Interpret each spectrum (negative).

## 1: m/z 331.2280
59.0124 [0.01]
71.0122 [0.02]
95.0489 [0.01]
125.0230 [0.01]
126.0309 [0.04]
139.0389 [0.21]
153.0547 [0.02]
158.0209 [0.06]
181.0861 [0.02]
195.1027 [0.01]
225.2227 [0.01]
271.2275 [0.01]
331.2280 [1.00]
Ion C21H31O3-, likely [M-H]- of C21H32O3; structure open. Energy setting: 27.5.

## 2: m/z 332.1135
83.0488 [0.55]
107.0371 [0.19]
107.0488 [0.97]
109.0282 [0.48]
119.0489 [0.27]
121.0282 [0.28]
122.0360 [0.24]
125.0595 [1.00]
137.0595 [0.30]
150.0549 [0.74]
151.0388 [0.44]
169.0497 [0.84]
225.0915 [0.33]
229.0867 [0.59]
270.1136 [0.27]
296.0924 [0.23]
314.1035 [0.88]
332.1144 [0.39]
Best ion formula, uncertain: C17H18NO6-. Energy setting: 27.5.

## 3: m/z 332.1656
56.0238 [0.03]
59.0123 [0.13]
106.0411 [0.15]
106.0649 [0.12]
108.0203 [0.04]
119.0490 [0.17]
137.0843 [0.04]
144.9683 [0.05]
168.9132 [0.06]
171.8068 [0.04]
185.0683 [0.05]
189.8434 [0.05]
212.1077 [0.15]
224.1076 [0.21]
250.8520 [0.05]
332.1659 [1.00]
Best ion formula, uncertain: C22H22NO2-. Energy setting: 27.5.

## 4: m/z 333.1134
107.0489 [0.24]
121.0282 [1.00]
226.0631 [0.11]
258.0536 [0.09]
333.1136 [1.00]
Best ion formula, uncertain: C21H17O4-. Energy setting: 27.5.

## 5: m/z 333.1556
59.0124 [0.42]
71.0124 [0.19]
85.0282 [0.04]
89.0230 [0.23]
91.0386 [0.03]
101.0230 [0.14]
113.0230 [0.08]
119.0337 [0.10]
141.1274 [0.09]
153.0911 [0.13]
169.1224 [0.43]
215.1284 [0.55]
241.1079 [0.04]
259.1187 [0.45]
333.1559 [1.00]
The ion is C15H25O8-. Energy setting: 27.5.

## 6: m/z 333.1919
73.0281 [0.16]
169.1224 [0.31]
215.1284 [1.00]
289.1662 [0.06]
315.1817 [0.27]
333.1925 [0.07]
The ion is C16H29O7-. Energy setting: 27.5.

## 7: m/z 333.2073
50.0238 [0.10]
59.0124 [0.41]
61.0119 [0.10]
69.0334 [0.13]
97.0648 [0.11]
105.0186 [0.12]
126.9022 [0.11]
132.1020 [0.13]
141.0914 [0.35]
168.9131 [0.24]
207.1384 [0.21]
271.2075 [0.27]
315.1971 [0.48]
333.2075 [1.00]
The ion is C20H29O4-. Energy setting: 27.5.

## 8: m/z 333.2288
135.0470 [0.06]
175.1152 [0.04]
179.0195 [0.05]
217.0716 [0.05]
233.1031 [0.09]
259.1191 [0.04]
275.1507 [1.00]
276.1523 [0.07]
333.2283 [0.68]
Ranked ion formulas (unconfirmed): C17H33O6- (52% of fragment height). Top candidate: [M-H]- of C17H34O6. Assuming C17H33O6-: fragment formulas: 275.1507 C13H23O6-, 233.1031 C10H17O6-. Energy setting: 27.5.

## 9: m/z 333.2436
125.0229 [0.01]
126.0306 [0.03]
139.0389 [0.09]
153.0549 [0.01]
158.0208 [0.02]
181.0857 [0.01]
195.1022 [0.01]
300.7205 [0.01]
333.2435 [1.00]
Ion C21H33O3-, likely [M-H]- of C21H34O3; structure open. Energy setting: 27.5.

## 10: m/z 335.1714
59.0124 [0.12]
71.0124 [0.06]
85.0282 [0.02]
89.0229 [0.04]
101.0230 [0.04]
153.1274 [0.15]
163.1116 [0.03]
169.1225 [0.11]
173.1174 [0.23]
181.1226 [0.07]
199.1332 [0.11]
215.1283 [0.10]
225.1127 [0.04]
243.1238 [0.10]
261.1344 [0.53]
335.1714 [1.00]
The ion is C15H27O8-. Energy setting: 27.5.

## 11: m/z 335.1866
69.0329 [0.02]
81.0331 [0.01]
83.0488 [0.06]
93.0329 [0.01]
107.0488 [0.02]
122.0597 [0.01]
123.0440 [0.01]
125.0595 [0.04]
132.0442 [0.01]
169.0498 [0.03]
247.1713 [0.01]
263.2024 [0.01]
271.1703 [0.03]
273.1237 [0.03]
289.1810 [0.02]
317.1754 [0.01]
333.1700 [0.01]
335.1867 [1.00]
The ion is C19H27O5-. Energy setting: 27.5.

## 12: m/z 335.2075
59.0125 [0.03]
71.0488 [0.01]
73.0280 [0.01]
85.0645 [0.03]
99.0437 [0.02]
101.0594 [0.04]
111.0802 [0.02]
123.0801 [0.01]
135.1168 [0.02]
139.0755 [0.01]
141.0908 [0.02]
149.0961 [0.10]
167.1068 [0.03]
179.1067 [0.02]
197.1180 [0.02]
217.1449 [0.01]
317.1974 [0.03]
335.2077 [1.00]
Best ion formula, uncertain: C16H31O7-. Energy setting: 27.5.

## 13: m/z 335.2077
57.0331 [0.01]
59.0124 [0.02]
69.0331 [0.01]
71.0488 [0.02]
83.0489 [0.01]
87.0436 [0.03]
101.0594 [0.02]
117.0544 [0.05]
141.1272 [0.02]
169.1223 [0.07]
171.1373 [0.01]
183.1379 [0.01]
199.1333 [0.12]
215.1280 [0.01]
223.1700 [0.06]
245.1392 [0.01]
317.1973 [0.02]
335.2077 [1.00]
Best ion formula, uncertain: C16H31O7-. Energy setting: 27.5.

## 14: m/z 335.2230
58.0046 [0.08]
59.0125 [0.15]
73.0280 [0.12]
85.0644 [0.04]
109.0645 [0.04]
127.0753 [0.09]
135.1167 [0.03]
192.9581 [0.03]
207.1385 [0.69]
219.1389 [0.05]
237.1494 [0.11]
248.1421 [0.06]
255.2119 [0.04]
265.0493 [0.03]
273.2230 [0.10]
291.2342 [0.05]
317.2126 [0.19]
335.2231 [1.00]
The ion is C20H31O4-. Energy setting: 27.5.

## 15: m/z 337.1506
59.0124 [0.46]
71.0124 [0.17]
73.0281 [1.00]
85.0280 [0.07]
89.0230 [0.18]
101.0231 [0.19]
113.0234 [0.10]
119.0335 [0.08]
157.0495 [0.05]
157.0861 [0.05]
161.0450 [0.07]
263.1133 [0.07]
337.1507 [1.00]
Ion C14H25O9-, likely [M-H]- of C14H26O9; structure open. Energy setting: 27.5.

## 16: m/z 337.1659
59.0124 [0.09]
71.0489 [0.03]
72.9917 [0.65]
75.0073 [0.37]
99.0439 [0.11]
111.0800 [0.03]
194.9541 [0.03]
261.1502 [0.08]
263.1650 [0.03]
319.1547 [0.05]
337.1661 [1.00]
Best ion formula, uncertain: C18H25O6-. Energy setting: 27.5.

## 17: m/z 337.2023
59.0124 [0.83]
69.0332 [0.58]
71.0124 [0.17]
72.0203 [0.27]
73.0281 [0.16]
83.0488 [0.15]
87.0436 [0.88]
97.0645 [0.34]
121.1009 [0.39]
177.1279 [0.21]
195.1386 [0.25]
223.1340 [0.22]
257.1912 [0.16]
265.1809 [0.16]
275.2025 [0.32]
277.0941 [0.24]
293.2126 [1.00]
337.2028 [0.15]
The ion is C19H29O5-. Energy setting: 27.5.

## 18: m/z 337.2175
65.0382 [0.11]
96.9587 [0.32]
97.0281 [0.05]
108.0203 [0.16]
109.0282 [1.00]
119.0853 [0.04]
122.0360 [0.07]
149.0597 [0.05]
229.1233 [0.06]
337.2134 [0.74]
Fragments with one fitting formula: 122.0360 C5H4N3O-, 108.0203 C4H2N3O-. Energy setting: 27.5.

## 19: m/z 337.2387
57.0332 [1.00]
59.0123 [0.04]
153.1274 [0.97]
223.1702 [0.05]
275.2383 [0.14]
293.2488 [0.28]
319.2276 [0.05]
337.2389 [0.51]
The ion is C20H33O4-. Energy setting: 27.5.

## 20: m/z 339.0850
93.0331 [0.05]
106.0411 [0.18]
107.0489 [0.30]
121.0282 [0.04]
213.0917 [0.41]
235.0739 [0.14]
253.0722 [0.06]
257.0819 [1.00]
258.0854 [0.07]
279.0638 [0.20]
Losses from the precursor: C2H4O2 to 279.0638. Fragments with one fitting formula: 106.0411 C5H4N3-. Energy setting: 27.5.

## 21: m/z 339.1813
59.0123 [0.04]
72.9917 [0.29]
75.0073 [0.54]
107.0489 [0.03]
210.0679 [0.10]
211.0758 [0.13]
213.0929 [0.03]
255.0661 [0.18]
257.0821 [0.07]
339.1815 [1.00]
Best ion formula, uncertain: C18H27O6-. Energy setting: 27.5.

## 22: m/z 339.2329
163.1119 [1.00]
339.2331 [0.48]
Best ion formula, uncertain: C23H31O2-. Energy setting: 27.5.

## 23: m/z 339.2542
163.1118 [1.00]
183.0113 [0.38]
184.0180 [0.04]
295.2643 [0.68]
Best ion formula, uncertain: C20H35O4-. This spectrum alone may not be enough to confirm it. Energy setting: 27.5.

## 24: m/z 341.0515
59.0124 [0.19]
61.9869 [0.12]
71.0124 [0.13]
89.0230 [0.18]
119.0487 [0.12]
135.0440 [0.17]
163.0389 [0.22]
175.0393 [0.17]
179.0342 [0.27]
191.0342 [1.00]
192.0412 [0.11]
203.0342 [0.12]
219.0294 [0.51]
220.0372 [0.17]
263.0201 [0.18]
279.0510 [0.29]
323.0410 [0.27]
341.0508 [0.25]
Best ion formula, uncertain: C14H13O10-. Energy setting: 27.5.

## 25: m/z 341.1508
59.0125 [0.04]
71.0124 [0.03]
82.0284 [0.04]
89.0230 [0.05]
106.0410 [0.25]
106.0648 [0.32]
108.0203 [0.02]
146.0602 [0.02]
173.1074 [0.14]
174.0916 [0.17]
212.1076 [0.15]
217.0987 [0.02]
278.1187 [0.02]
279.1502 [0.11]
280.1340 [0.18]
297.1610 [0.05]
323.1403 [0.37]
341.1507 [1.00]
Ion C19H21N2O4-, likely [M-H]- of C19H22N2O4; structure open. Energy setting: 27.5.

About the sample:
Species named by the depositors: Marchantia polymorpha
Instrument: Q Exactive
Study: Reference metabolome of Marchantia polymorpha, several tissues, redundant spectra removed
